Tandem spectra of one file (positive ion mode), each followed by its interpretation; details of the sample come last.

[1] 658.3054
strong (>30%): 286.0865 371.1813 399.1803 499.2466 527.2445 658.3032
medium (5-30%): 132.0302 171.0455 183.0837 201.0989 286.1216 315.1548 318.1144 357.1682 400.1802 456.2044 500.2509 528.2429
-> Ranked ion formulas (unconfirmed): C33H49NNaO9S+ 0.11. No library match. RT 2.0 min.

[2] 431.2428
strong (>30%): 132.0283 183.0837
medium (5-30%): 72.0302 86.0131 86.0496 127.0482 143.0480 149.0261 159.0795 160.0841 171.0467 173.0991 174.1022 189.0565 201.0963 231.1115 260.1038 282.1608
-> Formula: undetermined. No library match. RT 2.1 min.

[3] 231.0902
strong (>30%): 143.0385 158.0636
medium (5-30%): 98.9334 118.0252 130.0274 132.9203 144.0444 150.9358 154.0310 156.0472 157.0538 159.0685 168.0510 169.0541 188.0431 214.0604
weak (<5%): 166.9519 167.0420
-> Ranked ion formulas (unconfirmed): C8H15N4O2S+ 0.26. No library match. RT 2.1 min.

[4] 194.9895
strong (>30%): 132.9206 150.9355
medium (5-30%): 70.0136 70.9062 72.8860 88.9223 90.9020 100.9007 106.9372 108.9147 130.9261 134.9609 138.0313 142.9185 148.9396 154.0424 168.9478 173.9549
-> Reads as inorganic or metal-containing ion. RT 2.1 min.

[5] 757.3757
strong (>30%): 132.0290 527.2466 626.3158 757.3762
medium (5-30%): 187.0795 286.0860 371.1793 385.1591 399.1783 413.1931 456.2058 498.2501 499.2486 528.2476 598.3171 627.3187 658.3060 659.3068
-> Ranked ion formulas (unconfirmed): C44H57N2O5S2+ 0.12. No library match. RT 2.5 min.

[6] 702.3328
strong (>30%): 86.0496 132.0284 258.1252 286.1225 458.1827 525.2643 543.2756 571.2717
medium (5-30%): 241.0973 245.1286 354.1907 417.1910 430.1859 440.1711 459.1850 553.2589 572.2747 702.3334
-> Formula: undetermined. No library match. RT 2.8 min.

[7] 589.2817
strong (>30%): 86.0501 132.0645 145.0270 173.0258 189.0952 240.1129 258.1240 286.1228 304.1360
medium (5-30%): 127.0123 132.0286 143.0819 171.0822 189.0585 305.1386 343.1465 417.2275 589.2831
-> Fragments with one fitting formula: 132.0645 C5H10NO3+. Formula: undetermined. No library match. RT 2.8 min.

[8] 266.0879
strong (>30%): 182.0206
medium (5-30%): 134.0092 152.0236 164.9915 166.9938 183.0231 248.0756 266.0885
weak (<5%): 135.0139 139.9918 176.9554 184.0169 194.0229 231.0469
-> Ranked ion formulas (unconfirmed): C10H20NO3S2+ 0.15. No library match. RT 3.2 min.

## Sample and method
Organism or sample type: Photobacterium galatheae
MS platform: impact HD
Study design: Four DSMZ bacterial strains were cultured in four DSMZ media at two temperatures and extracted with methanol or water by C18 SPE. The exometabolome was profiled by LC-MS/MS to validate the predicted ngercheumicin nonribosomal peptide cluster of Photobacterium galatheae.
Medium: DSMZ medium 514
Setting: growth temperature 30 C
Extract: methanol
Strain: DSM 100496
Study: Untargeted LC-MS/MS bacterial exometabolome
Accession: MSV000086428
